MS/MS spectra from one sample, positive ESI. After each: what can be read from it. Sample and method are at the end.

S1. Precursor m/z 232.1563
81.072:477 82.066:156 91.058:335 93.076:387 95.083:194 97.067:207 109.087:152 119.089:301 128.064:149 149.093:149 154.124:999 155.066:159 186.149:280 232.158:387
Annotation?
The ion is C11H22NO4+. This scan alone may not settle the call. Some main peaks are unassigned, so the spectrum may be mixed. tR 2.4 min.

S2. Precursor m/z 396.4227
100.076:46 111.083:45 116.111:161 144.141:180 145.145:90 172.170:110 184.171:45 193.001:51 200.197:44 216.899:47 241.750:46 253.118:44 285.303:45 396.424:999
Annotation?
No annotation. tR 5.1 min.

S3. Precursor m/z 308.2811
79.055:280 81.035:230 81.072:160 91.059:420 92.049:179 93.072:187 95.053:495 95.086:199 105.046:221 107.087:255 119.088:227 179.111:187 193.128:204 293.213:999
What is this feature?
By mass alone: 107.087 C8H11+, 93.072 C7H9+, 79.055 C6H7+. tR 3.5 min.

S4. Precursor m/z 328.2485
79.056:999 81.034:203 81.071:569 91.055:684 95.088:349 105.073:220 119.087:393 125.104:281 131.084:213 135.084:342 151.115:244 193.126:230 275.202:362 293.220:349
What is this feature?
Ion C18H34NO4+, likely [M+NH4]+ of C18H30O4; structure open. tR 3.5 min.

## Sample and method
Organism: Mus musculus
MS platform: maXis
Study design: Mice were infected with Trypanosoma cruzi strains and hearts were sampled during acute and chronic infection alongside uninfected age-matched controls. Hearts were divided into sections from base to apex and extracted with aqueous and organic solvents to map metabolite changes in Chagas disease.
Preparation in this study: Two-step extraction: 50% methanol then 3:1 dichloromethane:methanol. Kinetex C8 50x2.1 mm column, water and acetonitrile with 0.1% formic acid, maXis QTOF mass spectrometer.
Health: uninfected control
Material: heart tissue
Data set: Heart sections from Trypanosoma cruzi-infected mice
